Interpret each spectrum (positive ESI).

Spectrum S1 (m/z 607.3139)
124.0769 / 65 | 164.0729 / 75 | 180.1018 / 999 C10H14NO2+ | 181.1047 / 119 | 303.1707 / 711 C17H23N2O3+ | 304.1700 / 140 C21H22NO+ | 317.1489 / 111 C17H21N2O4+ | 347.1617 / 57 | 482.2256 / 92 C26H32N3O6+ | 607.3131 / 320 C33H43N4O7+ precursor
Interpretation: Ion C33H43N4O7+, likely [M+H]+ of C33H42N4O7; structure open. Class: Tetrapyrroles and derivatives. (p = 0.87). RT 3.7 min.

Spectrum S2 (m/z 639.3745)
180.1002 / 142 C8H12N4O+• | 301.1516 / 177 C14H23NO6+• | 343.1662 / 236 C22H21N3O+• | 344.1728 / 359 C22H22N3O+ | 468.2498 / 743 | 469.2534 / 396 C26H35N3O5+• | 470.2652 / 89 | 593.3333 / 939 C33H45N4O6+ (loss of C2H6O) | 594.3367 / 515 C33H46N4O6+• | 639.3764 / 999 C35H51N4O7+ precursor
Interpretation: Ion C35H51N4O7+, likely [M+H]+ of C35H50N4O7; structure open. Class: Tetrapyrroles and derivatives. (p = 0.89). RT 3.6 min.

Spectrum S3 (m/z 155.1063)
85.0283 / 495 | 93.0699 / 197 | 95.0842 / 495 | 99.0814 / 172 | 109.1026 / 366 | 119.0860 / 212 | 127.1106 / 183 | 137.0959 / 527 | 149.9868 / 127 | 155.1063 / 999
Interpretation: Ion formula C9H15O2+; adduct and structure open. A better scan would help confirm this. RT 3.6 min.

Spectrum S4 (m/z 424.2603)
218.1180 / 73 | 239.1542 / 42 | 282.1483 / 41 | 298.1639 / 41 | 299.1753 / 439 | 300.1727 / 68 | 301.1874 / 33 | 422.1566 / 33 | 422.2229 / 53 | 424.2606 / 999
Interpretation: No formula scored well. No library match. RT 3.6 min.

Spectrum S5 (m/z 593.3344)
177.1124 / 58 | 271.1461 / 54 C21H19+ | 285.1601 / 102 C17H21N2O2+ | 343.1652 / 537 C19H23N2O4+ | 344.1714 / 636 C19H24N2O4+• | 345.1763 / 156 | 468.2487 / 119 C26H34N3O5+ | 469.2539 / 112 C26H35N3O5+• | 591.3200 / 197 | 593.3325 / 999 C33H45N4O6+ precursor
Interpretation: Ion C33H45N4O6+, likely [M+H]+ of C33H44N4O6; structure open. Class: Tetrapyrroles and derivatives. (p = 0.85). RT 3.5 min.
Chance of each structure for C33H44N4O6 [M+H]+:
  0.12 CCC1=C(C)C(=O)NC1CC1=NC(=Cc2[nH]c(CC3NC(=O)C(CC)C3C)c(C)c2CCC(=O)O)C(CCC(=O)O)=C1C (in silico)
  0.04 CCC=C(C)C(Cc1[nH]c(C=C2N=C(CC3NC(=O)C(C)=C3CC)C(C)=C2CCC(=O)O)c(CCC(=O)O)c1C)NC=O
  0.84 none of these

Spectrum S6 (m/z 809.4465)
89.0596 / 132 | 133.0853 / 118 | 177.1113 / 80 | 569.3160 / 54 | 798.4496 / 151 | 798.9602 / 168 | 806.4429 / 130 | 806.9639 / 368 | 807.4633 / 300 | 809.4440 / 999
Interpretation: By mass alone: 89.0596 C4H9O2+. No formula scored well. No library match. RT 3.5 min.

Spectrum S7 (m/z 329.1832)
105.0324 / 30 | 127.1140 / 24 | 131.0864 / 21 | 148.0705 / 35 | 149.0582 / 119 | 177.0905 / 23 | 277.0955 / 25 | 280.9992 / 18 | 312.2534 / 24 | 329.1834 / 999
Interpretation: Tentative composition C17H26N2NaO3+. This ion alone may not settle the call. RT 3.7 min.

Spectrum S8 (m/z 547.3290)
271.1427 / 100 C16H19N2O2+ | 272.1493 / 177 | 297.1592 / 227 C18H21N2O2+ | 298.1654 / 644 C18H22N2O2+• | 337.1071 / 275 | 338.1082 / 108 | 422.2455 / 372 C30H32NO+ | 423.2499 / 126 | 545.3128 / 215 | 547.3265 / 999 C32H43N4O4+ precursor
Interpretation: Tentative composition C32H43N4O4+. A better scan would help confirm this. (p = 0.68). RT 3.7 min.

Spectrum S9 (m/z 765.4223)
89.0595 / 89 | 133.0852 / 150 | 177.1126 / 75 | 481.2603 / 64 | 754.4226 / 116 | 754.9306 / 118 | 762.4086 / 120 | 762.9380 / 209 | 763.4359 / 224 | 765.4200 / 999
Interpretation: By mass alone: 89.0595 C4H9O2+. No formula scored well. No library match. RT 3.4 min.

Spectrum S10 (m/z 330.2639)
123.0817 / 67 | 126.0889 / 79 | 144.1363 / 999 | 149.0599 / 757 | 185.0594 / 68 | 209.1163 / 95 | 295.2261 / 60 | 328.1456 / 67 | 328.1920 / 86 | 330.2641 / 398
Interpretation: Tentative composition C18H36NO4+. RT 3.8 min.

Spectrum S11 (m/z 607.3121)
164.0698 / 53 C9H10NO2+ | 180.1017 / 999 C10H14NO2+ | 181.1027 / 125 | 301.1561 / 54 | 303.1712 / 646 C20H21N3+• | 304.1750 / 107 | 317.1508 / 177 | 318.1530 / 46 | 482.2318 / 56 C31H32NO4+ | 607.3156 / 164 C33H43N4O7+ precursor
Interpretation: Ion C33H43N4O7+, likely [M+H]+ of C33H42N4O7; structure open. (p = 0.87). RT 3.7 min.

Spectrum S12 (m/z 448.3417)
128.0714 / 40 | 161.1333 / 29 | 428.3179 / 47 | 430.3313 / 999 C27H44NO3+ (loss of H2O) | 431.3345 / 274 | 432.3357 / 45 | 446.3104 / 32 | 448.3426 / 341 C27H46NO4+ precursor
Interpretation: Ion formula C27H46NO4+; adduct and structure open. A better scan would help confirm this. (p = 0.96). RT 3.4 min.

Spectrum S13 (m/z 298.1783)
83.0854 / 433 C6H11+ | 124.0761 / 159 C7H10NO+ | 126.0912 / 999 C7H12NO+ | 127.0938 / 125 | 166.0855 / 150 C9H12NO2+ | 211.1237 / 184 | 212.1280 / 115 | 225.1388 / 148 | 285.1582 / 162 | 298.1794 / 434 C17H25NNaO2+ precursor
Interpretation: Tentative composition C17H25NNaO2+. A better scan would help confirm this. (p = 0.72). RT 3.5 min.
Chance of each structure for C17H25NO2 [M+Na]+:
  0.13 Menthyl anthranilate, CC1CCC(C(C)C)C(OC(=O)c2ccccc2N)C1
  0.87 none of these

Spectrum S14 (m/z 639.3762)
285.1617 / 214 C22H21+ | 301.1507 / 176 | 343.1647 / 249 C19H23N2O4+ | 344.1724 / 682 C19H24N2O4+• | 345.1788 / 166 C19H25N2O4+ | 468.2496 / 999 | 469.2556 / 469 | 593.3334 / 852 C33H45N4O6+ (loss of C2H6O) | 594.3370 / 499 C33H46N4O6+• | 639.3751 / 879 C35H51N4O7+ precursor
Interpretation: Ion C35H51N4O7+, likely [M+H]+ of C35H50N4O7; structure open. Class: Tetrapyrroles and derivatives. (p = 0.89). RT 3.8 min.

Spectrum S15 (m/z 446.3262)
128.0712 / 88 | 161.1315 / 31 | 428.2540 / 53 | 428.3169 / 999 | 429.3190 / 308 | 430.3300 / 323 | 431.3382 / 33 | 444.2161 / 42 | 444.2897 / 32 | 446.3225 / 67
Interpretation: Ion formula C27H44NO4+; adduct and structure open. A better scan would help confirm this. RT 3.7 min.

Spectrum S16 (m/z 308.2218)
136.0765 / 23 | 179.1312 / 74 | 192.1355 / 21 | 206.0821 / 15 | 262.2153 / 47 C17H28NO+ (loss of CH2O2) | 275.1986 / 14 | 281.1086 / 14 | 290.2107 / 214 C18H28NO2+ (loss of H2O) | 291.2132 / 49 | 308.2214 / 999 C18H30NO3+ precursor
Interpretation: Ion C18H30NO3+, likely [M+H]+ of C18H29NO3; structure open. A better scan would help confirm this. (p = 0.76). RT 3.6 min.
Chance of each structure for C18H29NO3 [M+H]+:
  0.34 O=C(O)CC1(CN2CC3(CCCCC3)CC2=O)CCCCC1
  0.66 none of these

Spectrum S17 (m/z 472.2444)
126.0917 / 116 C7H12NO+ | 227.1210 / 78 | 269.1281 / 78 C16H17N2O2+ | 287.1396 / 431 | 302.1374 / 84 C17H20NO4+ | 329.1491 / 133 C18H21N2O4+ | 347.1579 / 315 C18H23N2O5+ | 412.2313 / 77 | 470.2434 / 75 | 472.2454 / 999
Interpretation: Ion C25H34N3O6+, likely [M+H]+ of C25H33N3O6; structure open. Class: Tetrapyrroles and derivatives. A better scan would help confirm this. (p = 0.86). RT 3.7 min.

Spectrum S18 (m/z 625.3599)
301.1553 / 280 C20H19N3+• | 343.1654 / 270 C19H23N2O4+ | 344.1699 / 539 C16H26NO7+ | 345.1765 / 206 C14H25N4O6+ | 468.2498 / 999 | 469.2545 / 396 | 593.3338 / 741 C33H45N4O6+ (loss of CH4O) | 594.3361 / 478 C33H46N4O6+• | 595.3428 / 262 | 625.3563 / 589 C34H49N4O7+ precursor
Interpretation: Ion C34H49N4O7+, likely [M+H]+ of C34H48N4O7; structure open. Class: Tetrapyrroles and derivatives. A better scan would help confirm this. (p = 0.90). RT 3.5 min.

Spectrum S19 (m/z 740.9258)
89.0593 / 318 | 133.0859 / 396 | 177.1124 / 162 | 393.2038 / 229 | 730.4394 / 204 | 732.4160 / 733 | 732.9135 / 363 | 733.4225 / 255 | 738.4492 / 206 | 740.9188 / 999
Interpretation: By mass alone: 133.0859 C6H13O3+, 89.0593 C4H9O2+. No formula scored well. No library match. RT 3.4 min.

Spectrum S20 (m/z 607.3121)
180.1007 / 856 C10H14NO2+ | 301.1568 / 221 C22H21O+ | 303.1656 / 379 C12H23N4O5+ | 315.1307 / 608 C14H21NO7+• | 317.1480 / 999 C17H21N2O4+ | 318.1500 / 205 | 337.1022 / 250 C15H17N2O7+ | 482.1422 / 186 | 605.3384 / 184 | 607.3143 / 342 C33H43N4O7+ precursor
Interpretation: Tentative composition C33H43N4O7+. (p = 0.57). RT 3.7 min.

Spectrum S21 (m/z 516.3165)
87.0443 / 80 C4H7O2+ | 89.0594 / 822 C4H9O2+ | 102.0682 / 138 | 133.0858 / 999 C6H13O3+ | 146.0936 / 82 | 155.0994 / 299 | 177.1117 / 637 C8H17O4+ | 199.1244 / 290 | 221.1384 / 280 C10H21O5+ | 243.1516 / 113
Interpretation: Tentative composition C26H46NO9+. A better scan would help confirm this. (p = 0.86). RT 3.3 min.

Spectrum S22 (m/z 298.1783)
83.0856 / 474 C6H11+ | 124.0752 / 147 C7H10NO+ | 126.0906 / 999 C7H12NO+ | 127.0934 / 113 | 166.0847 / 249 | 213.1364 / 122 | 225.1378 / 178 | 272.1479 / 139 | 285.1603 / 243 | 298.1744 / 220 C17H25NNaO2+ precursor
Interpretation: Tentative composition C17H25NNaO2+. A better scan would help confirm this. (p = 0.72). RT 3.5 min.
Chance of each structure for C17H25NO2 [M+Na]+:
  0.13 Menthyl anthranilate, CC1CCC(C(C)C)C(OC(=O)c2ccccc2N)C1
  0.87 none of these

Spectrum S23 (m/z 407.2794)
245.1543 / 153 | 307.2418 / 188 C23H31+ | 335.2354 / 174 C24H31O+ (loss of H8O4) | 353.2466 / 999 C24H33O2+ (loss of 3 H2O) | 354.2470 / 206 | 371.2574 / 559 C24H35O3+ (loss of 2 H2O) | 372.2605 / 253 | 387.2499 / 174 | 389.2672 / 254 C24H37O4+ (loss of H2O) | 405.1919 / 194
Interpretation: Ion formula C24H39O5+; adduct and structure open. A better scan would help confirm this. (p = 0.98). RT 3.8 min.
Chance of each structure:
  0.07 3-alpha-7-beta-12-keto, CC(CCC(=O)O)C1CCC2C3C(O)CC4CC(O)CCC4(C)C3CC(=O)C12C as [M+H]+
  0.07 3alpha,12beta-Dihydroxy-11-oxo-5beta-cholan-24-oic Acid, CC(CCC(=O)O)C1CCC2C3CCC4CC(O)CCC4(C)C3C(=O)C(O)C12C as [M+H]+
  0.03 CC(CCC(=O)O)C1CCC2C3C(O)C(O)C4CC(O)CCC4(C)C3CC(O)C12C as [M+H-H2O]+
  0.03 7-Ketodeoxycholic acid, CC(CCC(=O)O)C1CCC2C3C(=O)CC4CC(O)CCC4(C)C3CC(O)C12C as [M+H]+
  0.80 none of these

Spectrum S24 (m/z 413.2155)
131.0725 / 44 C9H9N+• | 209.1311 / 42 C16H17+ | 264.1461 / 41 C15H19N3Na+ | 281.1061 / 45 | 297.1563 / 57 C16H22N2NaO2+ | 332.1919 / 55 C16H27N3NaO3+ (loss of C4H3NO) | 361.1997 / 42 | 403.1797 / 77 | 411.1684 / 46 | 413.2138 / 999 C20H30N4NaO4+ precursor
Interpretation: Ion C20H30N4NaO4+, likely [M+Na]+ of C20H30N4O4; structure open. This ion alone may not settle the call. (p = 0.72). RT 3.8 min.

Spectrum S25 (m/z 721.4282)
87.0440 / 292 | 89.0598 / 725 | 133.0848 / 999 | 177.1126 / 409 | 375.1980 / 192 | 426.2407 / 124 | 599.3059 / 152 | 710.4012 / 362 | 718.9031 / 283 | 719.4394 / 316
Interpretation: By mass alone: 89.0598 C4H9O2+, 87.0440 C4H7O2+. No formula scored well. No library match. RT 3.4 min.

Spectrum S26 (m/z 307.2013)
122.0958 / 374 C8H12N+ | 126.0908 / 83 C7H12NO+ | 164.1058 / 83 C10H14NO+ | 180.0997 / 48 | 182.1166 / 999 C10H16NO2+ | 183.1195 / 113 | 247.1810 / 179 C15H23N2O+ (loss of C2H4O2) | 248.1846 / 37 | 289.1924 / 28 | 307.2010 / 384 C17H27N2O3+ precursor
Interpretation: Tentative composition C17H27N2O3+. (p = 0.51). RT 3.7 min.

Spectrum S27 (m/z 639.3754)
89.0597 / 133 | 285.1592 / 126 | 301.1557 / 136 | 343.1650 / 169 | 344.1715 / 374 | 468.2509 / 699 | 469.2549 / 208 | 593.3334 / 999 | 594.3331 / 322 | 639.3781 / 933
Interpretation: Neutral losses: C2H6O to 593.3334. By mass alone: 89.0597 C4H9O2+. No formula scored well. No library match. RT 3.6 min.

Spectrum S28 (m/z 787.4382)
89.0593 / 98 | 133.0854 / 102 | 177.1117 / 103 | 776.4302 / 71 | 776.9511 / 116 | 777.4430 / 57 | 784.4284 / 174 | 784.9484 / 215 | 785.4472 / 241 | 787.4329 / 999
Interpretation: By mass alone: 133.0854 C6H13O3+, 89.0593 C4H9O2+. No formula scored well. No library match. RT 3.4 min.

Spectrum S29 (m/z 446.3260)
128.0698 / 144 C6H10NO2+ | 161.1353 / 39 | 245.1359 / 40 | 428.2728 / 74 | 428.3156 / 999 C27H42NO3+ (loss of H2O) | 429.3184 / 277 | 430.3253 / 152 | 431.3331 / 37 | 444.2664 / 28 | 444.3082 / 28
Interpretation: Ion formula C27H44NO4+; adduct and structure open. A better scan would help confirm this. (p = 0.97). RT 3.7 min.

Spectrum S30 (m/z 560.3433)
89.0594 / 994 C4H9O2+ | 133.0851 / 999 C6H13O3+ | 155.0995 / 335 | 177.1108 / 579 C8H17O4+ | 180.1005 / 254 C10H14NO2+ | 199.1246 / 292 | 221.1393 / 377 C13H19NO2+• | 249.1418 / 262 | 337.1030 / 385 | 557.3040 / 279
Interpretation: Tentative composition C28H50NO10+. A better scan would help confirm this. (p = 0.81). RT 3.4 min.

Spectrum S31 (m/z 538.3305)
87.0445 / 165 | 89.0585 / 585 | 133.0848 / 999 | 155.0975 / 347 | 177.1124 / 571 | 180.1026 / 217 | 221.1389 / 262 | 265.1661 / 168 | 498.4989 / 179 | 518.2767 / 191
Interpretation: By mass alone: 87.0445 C4H7O2+. No formula scored well. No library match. RT 3.4 min.

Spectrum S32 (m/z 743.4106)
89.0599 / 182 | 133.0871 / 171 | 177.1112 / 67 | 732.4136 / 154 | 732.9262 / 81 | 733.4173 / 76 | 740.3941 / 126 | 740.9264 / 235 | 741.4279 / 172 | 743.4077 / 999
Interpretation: By mass alone: 89.0599 C4H9O2+. No formula scored well. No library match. RT 3.4 min.

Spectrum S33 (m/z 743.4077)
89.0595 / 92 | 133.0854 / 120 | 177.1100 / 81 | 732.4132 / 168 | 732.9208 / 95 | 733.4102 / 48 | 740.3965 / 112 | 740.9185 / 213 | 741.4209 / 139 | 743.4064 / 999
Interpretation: By mass alone: 133.0854 C6H13O3+, 89.0595 C4H9O2+. No formula scored well. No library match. RT 3.4 min.

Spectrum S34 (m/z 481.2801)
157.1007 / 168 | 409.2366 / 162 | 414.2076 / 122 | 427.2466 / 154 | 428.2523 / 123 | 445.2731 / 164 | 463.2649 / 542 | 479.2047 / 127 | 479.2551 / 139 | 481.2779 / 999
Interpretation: Tentative composition C26H41O8+. A better scan would help confirm this. RT 3.7 min.

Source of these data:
Sample origin: Homo sapiens
MS platform: maXis
Study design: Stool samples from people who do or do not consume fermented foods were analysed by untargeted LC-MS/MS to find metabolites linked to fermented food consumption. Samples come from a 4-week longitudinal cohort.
Material: feces
Study: Danone fermentation study
Repository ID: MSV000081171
